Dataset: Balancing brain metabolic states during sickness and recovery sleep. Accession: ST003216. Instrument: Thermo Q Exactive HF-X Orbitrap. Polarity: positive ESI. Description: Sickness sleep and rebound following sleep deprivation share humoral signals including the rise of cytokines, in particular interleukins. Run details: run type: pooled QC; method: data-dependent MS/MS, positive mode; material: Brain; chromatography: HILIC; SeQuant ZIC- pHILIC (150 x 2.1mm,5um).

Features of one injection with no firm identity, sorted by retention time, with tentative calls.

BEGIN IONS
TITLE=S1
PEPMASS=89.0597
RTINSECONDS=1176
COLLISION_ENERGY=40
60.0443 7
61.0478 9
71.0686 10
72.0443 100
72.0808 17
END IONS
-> Ion formula probably C4H9O2+. Possibly formed in the source. The spectrum may be mixed.

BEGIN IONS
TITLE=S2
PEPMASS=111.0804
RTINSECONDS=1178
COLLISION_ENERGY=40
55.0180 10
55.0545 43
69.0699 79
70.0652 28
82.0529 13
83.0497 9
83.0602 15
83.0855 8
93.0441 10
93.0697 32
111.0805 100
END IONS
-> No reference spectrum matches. No confident formula. Losses from the precursor: H2O to 93.0697, C2H2O to 69.0699. Small ions: 93.0697 C7H9+, 83.0602 C4H7N2+, 70.0652 C4H8N+, 69.0699 C5H9+, 55.0545 C4H7+. Often a marker: 70.0652 (proline immonium); isomers are possible. The spectrum may be mixed.

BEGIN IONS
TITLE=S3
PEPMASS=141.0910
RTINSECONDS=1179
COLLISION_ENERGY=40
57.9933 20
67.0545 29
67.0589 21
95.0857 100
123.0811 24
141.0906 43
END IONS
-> Likely formula C8H12O2 ([M+H]+, ion C8H13O2+). Confidence 0.72.

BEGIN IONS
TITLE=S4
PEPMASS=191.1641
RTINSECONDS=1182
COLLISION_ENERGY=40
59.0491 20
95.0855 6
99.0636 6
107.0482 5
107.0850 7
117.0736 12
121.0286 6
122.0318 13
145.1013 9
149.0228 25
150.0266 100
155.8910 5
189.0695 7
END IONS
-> Ion formula probably C10H23O3+. The call may need more than this one scan. The spectrum may be mixed.

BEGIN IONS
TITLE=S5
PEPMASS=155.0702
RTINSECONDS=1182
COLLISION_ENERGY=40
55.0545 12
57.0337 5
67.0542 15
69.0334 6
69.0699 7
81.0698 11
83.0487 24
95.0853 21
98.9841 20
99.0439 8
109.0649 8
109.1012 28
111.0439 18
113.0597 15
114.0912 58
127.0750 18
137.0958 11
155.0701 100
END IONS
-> Ion formula C8H11O3+; adduct and structure open. Possibly formed in the source. Confidence 0.99. The spectrum may be mixed.

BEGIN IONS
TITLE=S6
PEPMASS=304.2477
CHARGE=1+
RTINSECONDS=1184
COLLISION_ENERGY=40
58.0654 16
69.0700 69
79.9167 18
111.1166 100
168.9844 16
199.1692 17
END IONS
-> Likely 2,2,4-Trimethyl-1,3-pentadienol diisobutyrate, CC(C)C(=O)OCC(C)(C)C(OC(=O)C(C)C)C(C)C or a close isomer (C16H30O4, [M+NH4]+). Likely class: Carboxylic acids and derivatives. Confidence 0.80.
Candidates for C16H30O4 [M+NH4]+, with the chance of each: 2,2,4-Trimethyl-1,3-pentadienol diisobutyrate, CC(C)C(=O)OCC(C)(C)C(OC(=O)C(C)C)C(C)C 44%; not listed 56%

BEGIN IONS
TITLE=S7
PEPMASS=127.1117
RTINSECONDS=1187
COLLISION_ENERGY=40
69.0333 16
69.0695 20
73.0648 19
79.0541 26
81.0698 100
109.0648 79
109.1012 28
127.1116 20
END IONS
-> Likely formula C8H14O ([M+H]+, ion C8H15O+). Confidence 0.89. The spectrum may be mixed.

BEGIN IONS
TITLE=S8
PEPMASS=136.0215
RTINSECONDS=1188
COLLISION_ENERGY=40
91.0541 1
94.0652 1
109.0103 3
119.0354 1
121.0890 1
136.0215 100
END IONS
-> Ion formula probably C7H6NS+.

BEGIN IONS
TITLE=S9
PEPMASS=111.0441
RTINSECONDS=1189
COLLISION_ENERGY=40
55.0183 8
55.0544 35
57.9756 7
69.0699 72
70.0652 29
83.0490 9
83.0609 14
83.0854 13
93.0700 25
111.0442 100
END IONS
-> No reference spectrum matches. No confident formula. Small ions: 83.0490 C5H7O+, 55.0544 C4H7+, 55.0183 C3H3O+. The spectrum may be mixed.

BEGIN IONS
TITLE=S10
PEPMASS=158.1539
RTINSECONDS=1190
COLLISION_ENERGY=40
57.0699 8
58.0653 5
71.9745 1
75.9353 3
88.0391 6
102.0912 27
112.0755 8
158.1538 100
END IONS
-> Likely formula C9H19NO ([M+H]+, ion C9H20NO+). Confidence 0.81.

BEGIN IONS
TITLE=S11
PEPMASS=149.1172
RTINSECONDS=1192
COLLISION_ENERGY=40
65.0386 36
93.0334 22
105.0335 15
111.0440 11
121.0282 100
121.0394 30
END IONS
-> Ion formula probably C7H17O3+. The spectrum may be mixed.

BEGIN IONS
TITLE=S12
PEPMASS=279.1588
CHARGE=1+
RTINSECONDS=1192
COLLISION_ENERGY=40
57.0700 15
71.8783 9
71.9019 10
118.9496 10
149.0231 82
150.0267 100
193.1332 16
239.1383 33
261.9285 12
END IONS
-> Peaks explained: 149.0231 C8H5O3+, 57.0700 C4H9+. Ion formula C16H23O4+; adduct and structure open. Much of the strong signal is not assigned to this ion.

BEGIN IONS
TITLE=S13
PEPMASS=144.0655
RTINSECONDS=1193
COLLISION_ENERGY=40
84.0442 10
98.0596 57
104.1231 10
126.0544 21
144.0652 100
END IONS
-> Likely formula C6H9NO3 ([M+H]+, ion C6H10NO3+). Confidence 0.76.

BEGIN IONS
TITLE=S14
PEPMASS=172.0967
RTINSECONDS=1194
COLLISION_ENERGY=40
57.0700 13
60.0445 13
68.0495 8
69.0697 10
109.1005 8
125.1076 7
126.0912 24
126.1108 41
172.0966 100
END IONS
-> Ion formula C8H14NO3+; adduct and structure open. Confidence 0.99. The spectrum may be mixed.

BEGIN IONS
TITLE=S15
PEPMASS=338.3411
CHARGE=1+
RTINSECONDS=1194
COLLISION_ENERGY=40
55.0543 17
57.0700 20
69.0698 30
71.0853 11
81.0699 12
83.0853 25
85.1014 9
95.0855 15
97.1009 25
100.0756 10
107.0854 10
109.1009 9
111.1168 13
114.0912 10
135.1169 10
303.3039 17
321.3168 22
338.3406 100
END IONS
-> Likely formula C22H43NO ([M+H]+, ion C22H44NO+). Confidence 0.90.

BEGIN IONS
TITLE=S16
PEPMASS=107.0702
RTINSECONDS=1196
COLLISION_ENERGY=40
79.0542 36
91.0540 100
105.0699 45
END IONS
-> Likely formula C4H10O3 ([M+H]+, ion C4H11O3+). Much of the strong signal is not assigned to this ion.

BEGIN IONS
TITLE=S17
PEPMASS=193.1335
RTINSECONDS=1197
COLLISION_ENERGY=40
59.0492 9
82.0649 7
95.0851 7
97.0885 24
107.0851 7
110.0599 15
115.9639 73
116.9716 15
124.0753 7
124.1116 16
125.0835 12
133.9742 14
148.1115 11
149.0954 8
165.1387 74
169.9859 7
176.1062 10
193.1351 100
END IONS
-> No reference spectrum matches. No confident formula. Losses from the precursor: CO to 165.1387. Small ions: 165.1387 C10H17N2+, 148.1115 C10H14N+, 124.1116 C8H14N+, 110.0599 C6H8NO+, 59.0492 C3H7O+. The spectrum may be mixed.

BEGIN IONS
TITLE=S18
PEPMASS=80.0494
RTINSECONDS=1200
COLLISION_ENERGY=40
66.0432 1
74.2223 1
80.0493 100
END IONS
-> Ion formula C5H6N+; adduct and structure open. Possibly formed in the source.

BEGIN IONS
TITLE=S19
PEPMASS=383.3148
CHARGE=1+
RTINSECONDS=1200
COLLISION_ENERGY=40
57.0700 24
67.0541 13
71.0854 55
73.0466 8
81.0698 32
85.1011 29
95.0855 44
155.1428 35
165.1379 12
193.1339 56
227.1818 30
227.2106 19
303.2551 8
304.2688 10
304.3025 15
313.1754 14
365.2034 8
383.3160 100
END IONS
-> Ion formula probably C23H43O4+. Possibly formed in the source. Confidence 0.50.

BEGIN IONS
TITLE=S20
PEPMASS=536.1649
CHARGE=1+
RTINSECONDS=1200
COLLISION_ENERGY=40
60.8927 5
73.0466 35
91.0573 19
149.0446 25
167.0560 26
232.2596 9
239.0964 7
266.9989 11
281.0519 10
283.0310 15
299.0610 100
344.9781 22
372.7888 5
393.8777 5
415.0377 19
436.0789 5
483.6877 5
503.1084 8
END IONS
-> Likely siloxane background ion. Confidence 0.95.

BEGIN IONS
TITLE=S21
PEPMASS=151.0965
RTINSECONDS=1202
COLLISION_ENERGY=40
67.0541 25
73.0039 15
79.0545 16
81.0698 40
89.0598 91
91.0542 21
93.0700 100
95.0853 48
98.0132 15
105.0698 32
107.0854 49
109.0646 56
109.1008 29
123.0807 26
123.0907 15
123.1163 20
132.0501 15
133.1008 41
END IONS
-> Likely formula C6H14O4 ([M+H]+, ion C6H15O4+). Much of the strong signal is not assigned to this ion. The spectrum may be mixed.

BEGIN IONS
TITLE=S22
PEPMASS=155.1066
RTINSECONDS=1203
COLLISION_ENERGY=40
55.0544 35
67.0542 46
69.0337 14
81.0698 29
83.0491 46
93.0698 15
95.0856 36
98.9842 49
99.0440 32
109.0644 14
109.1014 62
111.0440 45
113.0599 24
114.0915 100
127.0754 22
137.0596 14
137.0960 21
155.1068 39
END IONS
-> Likely formula C9H14O2 ([M+H]+, ion C9H15O2+). Confidence 0.90. The spectrum may be mixed.

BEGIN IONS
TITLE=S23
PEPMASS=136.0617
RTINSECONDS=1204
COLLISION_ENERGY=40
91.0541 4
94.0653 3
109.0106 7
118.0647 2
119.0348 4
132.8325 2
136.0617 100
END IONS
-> Ion formula C5H6N5+; adduct and structure open. The spectrum may be mixed.

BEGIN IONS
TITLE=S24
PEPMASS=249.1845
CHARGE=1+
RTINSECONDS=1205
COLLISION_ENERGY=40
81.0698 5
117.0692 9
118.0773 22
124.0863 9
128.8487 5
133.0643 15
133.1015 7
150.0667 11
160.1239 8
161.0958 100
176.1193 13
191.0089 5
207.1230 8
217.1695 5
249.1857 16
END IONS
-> Likely formula C16H24O2 ([M+H]+, ion C16H25O2+). Confidence 0.86.

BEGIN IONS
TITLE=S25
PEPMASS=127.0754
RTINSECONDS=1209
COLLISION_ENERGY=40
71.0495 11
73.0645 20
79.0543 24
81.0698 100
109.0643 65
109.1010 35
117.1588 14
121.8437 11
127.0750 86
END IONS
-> Fragment formulas: 109.0643 C7H9O+, 81.0698 C6H9+, 79.0543 C6H7+, 73.0645 C4H9O+. Likely formula C7H10O2 ([M+H]+, ion C7H11O2+). Confidence 0.85. The spectrum may be mixed.
Candidates for C7H10O2 [M+H]+, with the chance of each: CC1CC(C)C(=O)C1=O 16%; 1-Cyclohexene-1-carboxylic acid, O=C(O)C1=CCCCC1 7%; 6-heptynoic acid, C#CCCCCC(=O)O 4%; CCC1=C(O)C(=O)CC1 3%; not listed 70%
